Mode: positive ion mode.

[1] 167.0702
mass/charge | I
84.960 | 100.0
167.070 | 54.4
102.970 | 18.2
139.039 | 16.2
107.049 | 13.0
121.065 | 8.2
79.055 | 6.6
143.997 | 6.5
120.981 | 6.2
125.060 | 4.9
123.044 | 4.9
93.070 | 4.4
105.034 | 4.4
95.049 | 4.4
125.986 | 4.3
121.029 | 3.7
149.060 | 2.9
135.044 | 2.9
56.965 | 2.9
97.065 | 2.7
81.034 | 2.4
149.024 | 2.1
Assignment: Ion formula C9H11O3+; adduct and structure open. This ion alone may not settle the call. Some main peaks are unassigned, so the spectrum may be mixed. RT = 39 s

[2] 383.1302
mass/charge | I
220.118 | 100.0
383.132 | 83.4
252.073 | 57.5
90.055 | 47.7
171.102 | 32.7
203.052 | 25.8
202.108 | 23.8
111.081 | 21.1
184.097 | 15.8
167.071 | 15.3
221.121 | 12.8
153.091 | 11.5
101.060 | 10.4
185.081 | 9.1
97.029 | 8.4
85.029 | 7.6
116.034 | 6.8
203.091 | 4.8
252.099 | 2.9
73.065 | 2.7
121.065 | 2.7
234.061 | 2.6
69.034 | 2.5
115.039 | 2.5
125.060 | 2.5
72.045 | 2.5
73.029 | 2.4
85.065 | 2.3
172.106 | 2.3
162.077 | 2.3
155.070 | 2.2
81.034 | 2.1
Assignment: Small ions: 116.034 C4H6NO3+, 97.029 C5H5O2+, 90.055 C3H8NO2+, 85.029 C4H5O2+. RT = 39 s

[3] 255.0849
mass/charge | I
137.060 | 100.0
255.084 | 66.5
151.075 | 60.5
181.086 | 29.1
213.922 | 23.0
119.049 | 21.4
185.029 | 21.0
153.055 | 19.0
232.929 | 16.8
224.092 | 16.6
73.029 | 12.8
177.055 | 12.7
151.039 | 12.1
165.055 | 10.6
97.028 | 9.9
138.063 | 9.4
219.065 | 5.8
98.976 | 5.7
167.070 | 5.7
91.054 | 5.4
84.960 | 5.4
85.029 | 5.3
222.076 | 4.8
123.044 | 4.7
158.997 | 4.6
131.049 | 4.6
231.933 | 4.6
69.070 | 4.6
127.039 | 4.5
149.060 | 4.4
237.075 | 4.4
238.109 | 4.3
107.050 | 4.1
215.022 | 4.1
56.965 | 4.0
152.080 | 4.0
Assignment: Best ion formula, uncertain: C10H16NaO6+. This ion alone may not settle the call. Estimated probability 0.58. RT = 40 s.
Assigned peaks: 255.084 = C10H16NaO6+ (precursor); 237.075 = C10H14NaO5+ loss of H2O; 181.086 = C10H13O3+ loss of H3NaO3; 177.055 = C10H9O3+ loss of H7NaO3; 167.070 = C9H11O3+ loss of CH5NaO3; 165.055 = C9H9O3+ loss of CH7NaO3; 153.055 = C8H9O3+ loss of C2H7NaO3; 151.075 = C9H11O2+ loss of CH5NaO4; 151.039 = C8H7O3+ loss of C2H9NaO3; 149.060 = C9H9O2+ loss of CH7NaO4; 137.060 = C8H9O2+ loss of C2H7NaO4; 131.049 = C9H7O+ loss of CH9NaO5; 127.039 = C6H7O3+ loss of C4H9NaO3; 123.044 = C7H7O2+ loss of C3H9NaO4; 119.049 = C8H7O+ loss of C2H9NaO5; 107.050 = C7H7O+ loss of C3H9NaO5; 97.028 = C5H5O2+ loss of C5H11NaO4; 91.054 = C7H7+ loss of C3H9NaO6; 85.029 = C4H5O2+ loss of C6H11NaO4; 73.029 = C3H5O2+ loss of C7H11NaO4; 69.070 = C5H9+ loss of C5H7NaO6

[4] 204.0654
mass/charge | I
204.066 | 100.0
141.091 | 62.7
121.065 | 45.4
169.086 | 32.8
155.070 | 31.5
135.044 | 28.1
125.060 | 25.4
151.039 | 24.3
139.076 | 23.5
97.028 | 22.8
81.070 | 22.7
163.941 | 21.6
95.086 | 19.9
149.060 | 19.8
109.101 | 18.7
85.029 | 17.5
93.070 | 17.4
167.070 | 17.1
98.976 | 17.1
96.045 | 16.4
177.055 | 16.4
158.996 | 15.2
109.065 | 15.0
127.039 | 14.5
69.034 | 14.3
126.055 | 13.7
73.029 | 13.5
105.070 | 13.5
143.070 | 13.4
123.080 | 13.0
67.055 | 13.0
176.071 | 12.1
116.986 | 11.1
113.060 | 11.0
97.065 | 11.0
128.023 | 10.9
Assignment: Precursor loses HCN to 177.055, CO to 176.071. Small ions: 109.065 C7H9O+, 105.070 C8H9+, 93.070 C7H9+, 85.029 C4H5O2+, 81.070 C6H9+, 73.029 C3H5O2+, 69.034 C4H5O+, 67.055 C5H7+. RT = 40 s

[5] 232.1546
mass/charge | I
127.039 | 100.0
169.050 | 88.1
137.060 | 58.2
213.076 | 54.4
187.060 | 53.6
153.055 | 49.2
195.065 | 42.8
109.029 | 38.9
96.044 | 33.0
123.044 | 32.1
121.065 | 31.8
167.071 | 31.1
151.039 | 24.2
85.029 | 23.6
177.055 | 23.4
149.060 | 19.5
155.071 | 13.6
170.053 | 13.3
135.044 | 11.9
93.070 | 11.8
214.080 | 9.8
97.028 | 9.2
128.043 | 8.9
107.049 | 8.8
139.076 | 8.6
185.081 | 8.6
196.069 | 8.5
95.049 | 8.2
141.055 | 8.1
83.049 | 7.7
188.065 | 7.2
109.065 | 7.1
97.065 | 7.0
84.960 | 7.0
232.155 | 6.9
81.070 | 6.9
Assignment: Best ion formula, uncertain: C11H22NO4+. Some main peaks are unassigned, so the spectrum may be mixed. RT = 42 s

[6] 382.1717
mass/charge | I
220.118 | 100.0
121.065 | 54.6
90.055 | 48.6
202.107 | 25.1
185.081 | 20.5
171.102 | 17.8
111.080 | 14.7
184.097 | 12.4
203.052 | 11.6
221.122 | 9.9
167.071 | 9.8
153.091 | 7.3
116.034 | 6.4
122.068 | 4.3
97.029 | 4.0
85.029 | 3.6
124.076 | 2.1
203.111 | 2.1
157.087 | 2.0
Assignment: Best ion formula, uncertain: C15H28NO10+. A better scan would help confirm this. Estimated probability 0.89. RT = 42 s.
Assigned peaks: 220.118 = C9H18NO5+ loss of C6H10O5; 202.107 = C9H16NO4+ loss of C6H12O6; 185.081 = C9H13O4+ loss of C6H15NO6; 184.097 = C9H14NO3+ loss of C6H14O7; 171.102 = C9H15O3+; 167.071 = C9H11O3+; 153.091 = C9H13O2+; 121.065 = C8H9O+; 111.080 = C7H11O+; 97.029 = C5H5O2+

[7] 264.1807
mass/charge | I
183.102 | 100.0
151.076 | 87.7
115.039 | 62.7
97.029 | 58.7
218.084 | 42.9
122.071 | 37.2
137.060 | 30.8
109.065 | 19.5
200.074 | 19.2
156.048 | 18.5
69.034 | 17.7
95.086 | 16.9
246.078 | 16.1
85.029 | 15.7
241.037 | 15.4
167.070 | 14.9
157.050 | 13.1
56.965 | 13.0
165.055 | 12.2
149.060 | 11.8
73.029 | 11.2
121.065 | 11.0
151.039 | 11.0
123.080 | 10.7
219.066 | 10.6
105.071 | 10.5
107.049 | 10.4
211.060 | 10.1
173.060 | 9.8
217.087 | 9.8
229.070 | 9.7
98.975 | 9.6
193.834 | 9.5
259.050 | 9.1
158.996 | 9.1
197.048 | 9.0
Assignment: Best ion formula, uncertain: C12H26NO5+. Estimated probability 0.59. RT = 43 s.
Assigned peaks: 183.102 = C10H15O3+ loss of C2H11NO2; 151.076 = C9H11O2+ loss of C3H15NO3; 137.060 = C8H9O2+ loss of C4H17NO3; 123.080 = C8H11O+ loss of C4H15NO4; 121.065 = C8H9O+ loss of C4H17NO4; 115.039 = C5H7O3+ loss of C7H19NO2; 109.065 = C7H9O+ loss of C5H17NO4; 107.049 = C7H7O+ loss of C5H19NO4; 105.071 = C8H9+ loss of C4H17NO5; 97.029 = C5H5O2+ loss of C7H21NO3; 95.086 = C7H11+ loss of C5H15NO5; 85.029 = C4H5O2+ loss of C8H21NO3; 73.029 = C3H5O2+ loss of C9H21NO3; 69.034 = C4H5O+ loss of C8H21NO4

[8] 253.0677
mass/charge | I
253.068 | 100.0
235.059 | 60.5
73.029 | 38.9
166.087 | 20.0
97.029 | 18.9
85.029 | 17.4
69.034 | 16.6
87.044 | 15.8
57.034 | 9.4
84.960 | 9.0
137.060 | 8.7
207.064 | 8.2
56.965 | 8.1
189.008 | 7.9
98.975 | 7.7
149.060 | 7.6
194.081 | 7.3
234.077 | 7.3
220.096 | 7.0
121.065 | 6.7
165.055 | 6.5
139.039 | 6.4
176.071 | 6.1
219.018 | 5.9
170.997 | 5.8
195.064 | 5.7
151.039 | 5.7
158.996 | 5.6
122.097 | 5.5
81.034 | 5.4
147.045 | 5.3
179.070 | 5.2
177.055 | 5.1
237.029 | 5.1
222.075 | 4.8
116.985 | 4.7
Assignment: Best ion formula, uncertain: C10H14NaO6+. Estimated probability 0.74. RT = 44 s.
Assigned peaks: 253.068 = C10H14NaO6+ (precursor); 235.059 = C10H12NaO5+ loss of H2O; 207.064 = C9H12NaO4+ loss of CH2O2; 195.064 = C8H12NaO4+ loss of C2H2O2; 179.070 = C10H11O3+ loss of H3NaO3; 177.055 = C10H9O3+ loss of H5NaO3; 165.055 = C9H9O3+ loss of CH5NaO3; 151.039 = C8H7O3+ loss of C2H7NaO3; 149.060 = C9H9O2+ loss of CH5NaO4; 139.039 = C7H7O3+ loss of C3H7NaO3; 137.060 = C8H9O2+ loss of C2H5NaO4; 121.065 = C8H9O+ loss of C2H5NaO5; 97.029 = C5H5O2+ loss of C5H9NaO4; 87.044 = C4H7O2+ loss of C6H7NaO4; 85.029 = C4H5O2+ loss of C6H9NaO4; 81.034 = C5H5O+ loss of C5H9NaO5; 73.029 = C3H5O2+ loss of C7H9NaO4; 69.034 = C4H5O+ loss of C6H9NaO5; 57.034 = C3H5O+ loss of C7H9NaO5

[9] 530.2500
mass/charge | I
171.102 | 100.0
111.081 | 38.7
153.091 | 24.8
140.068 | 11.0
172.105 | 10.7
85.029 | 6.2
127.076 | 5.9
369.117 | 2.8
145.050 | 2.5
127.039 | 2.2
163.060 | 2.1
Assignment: Small ions: 127.076 C7H11O2+, 85.029 C4H5O2+. RT = 45 s

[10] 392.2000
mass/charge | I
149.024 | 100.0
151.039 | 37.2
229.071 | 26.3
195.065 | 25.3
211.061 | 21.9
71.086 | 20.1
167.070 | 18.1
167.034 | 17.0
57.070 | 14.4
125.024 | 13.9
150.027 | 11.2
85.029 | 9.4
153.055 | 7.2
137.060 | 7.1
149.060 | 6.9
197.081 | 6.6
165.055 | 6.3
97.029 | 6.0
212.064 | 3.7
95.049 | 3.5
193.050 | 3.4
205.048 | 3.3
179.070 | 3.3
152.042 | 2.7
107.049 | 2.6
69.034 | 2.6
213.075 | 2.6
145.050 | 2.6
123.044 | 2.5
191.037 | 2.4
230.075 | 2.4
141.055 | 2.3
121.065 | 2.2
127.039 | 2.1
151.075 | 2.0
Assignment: Small ions: 125.024 C6H5O3+, 85.029 C4H5O2+, 71.086 C5H11+, 57.070 C4H9+. RT = 45 s

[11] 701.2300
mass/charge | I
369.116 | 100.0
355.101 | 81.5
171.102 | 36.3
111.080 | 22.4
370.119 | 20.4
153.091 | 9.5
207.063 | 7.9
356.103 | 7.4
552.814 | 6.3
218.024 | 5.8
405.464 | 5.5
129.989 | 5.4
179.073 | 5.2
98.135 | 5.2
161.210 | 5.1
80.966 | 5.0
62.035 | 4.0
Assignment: Unassigned. RT = 45 s

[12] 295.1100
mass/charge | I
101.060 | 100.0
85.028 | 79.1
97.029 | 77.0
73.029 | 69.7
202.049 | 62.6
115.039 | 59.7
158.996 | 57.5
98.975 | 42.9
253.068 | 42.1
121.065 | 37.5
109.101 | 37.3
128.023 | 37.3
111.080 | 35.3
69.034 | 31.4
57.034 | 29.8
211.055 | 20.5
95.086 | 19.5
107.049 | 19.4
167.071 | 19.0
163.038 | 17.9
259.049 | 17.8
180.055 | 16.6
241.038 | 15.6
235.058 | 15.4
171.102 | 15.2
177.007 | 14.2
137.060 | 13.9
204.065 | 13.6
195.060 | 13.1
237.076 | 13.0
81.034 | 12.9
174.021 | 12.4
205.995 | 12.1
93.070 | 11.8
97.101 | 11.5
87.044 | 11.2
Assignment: Small ions: 115.039 C5H7O3+, 109.101 C8H13+, 107.049 C7H7O+, 97.101 C7H13+, 95.086 C7H11+, 93.070 C7H9+, 87.044 C4H7O2+, 85.028 C4H5O2+, 81.034 C5H5O+, 73.029 C3H5O2+, 69.034 C4H5O+, 57.034 C3H5O+. RT = 45 s

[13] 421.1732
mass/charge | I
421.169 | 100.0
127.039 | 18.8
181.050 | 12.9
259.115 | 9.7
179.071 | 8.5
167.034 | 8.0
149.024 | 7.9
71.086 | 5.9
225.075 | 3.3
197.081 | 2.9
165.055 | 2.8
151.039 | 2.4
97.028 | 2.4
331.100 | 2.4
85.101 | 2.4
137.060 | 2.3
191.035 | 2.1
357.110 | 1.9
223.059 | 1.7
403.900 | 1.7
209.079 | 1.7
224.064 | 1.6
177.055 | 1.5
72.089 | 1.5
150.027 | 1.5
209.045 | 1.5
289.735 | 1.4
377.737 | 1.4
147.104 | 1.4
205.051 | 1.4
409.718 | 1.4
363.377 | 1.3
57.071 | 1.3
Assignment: Small ions: 85.101 C6H13+, 71.086 C5H11+, 57.071 C4H9+. RT = 46 s

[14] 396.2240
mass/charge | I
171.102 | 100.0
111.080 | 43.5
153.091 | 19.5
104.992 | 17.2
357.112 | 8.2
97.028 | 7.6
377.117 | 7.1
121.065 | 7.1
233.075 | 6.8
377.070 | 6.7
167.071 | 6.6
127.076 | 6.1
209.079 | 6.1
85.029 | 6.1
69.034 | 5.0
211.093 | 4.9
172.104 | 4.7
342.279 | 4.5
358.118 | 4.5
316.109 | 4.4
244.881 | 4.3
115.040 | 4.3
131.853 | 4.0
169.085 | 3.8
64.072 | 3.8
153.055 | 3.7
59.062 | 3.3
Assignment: Small ions: 127.076 C7H11O2+, 85.029 C4H5O2+, 69.034 C4H5O+. RT = 47 s

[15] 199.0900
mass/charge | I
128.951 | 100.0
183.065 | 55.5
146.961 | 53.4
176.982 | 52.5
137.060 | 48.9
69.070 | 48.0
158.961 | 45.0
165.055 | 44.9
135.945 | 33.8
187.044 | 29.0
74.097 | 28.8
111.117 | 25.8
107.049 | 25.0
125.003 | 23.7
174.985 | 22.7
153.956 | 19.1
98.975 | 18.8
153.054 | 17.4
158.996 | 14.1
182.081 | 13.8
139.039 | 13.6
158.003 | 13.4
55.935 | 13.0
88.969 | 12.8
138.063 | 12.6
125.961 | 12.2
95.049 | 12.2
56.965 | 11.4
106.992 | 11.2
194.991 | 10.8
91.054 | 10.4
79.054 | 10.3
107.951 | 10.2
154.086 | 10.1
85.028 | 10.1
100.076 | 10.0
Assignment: Small ions: 111.117 C8H15+, 91.054 C7H7+, 79.054 C6H7+, 74.097 C4H12N+, 69.070 C5H9+. RT = 47 s

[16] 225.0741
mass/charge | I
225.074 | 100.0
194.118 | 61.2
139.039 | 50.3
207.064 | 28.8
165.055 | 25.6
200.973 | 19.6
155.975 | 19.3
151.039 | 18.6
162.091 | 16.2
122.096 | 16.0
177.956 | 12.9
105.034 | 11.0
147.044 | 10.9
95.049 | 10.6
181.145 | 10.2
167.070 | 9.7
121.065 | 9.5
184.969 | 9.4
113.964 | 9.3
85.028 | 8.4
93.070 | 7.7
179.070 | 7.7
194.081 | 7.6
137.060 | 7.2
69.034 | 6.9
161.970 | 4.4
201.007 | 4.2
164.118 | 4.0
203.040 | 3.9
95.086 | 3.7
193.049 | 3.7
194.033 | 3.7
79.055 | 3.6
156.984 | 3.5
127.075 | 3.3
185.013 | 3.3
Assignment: Precursor loses H2O to 207.064. Small ions: 95.086 C7H11+, 93.070 C7H9+, 85.028 C4H5O2+, 79.055 C6H7+, 69.034 C4H5O+. RT = 48 s

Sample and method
Instrument: Q Exactive
Study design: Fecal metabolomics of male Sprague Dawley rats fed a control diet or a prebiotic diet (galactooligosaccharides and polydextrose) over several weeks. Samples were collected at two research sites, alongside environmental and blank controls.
Run details: material: bedding; run type: medium control
Dataset: ONR RatStudy
Tags: Sleep Deprivation
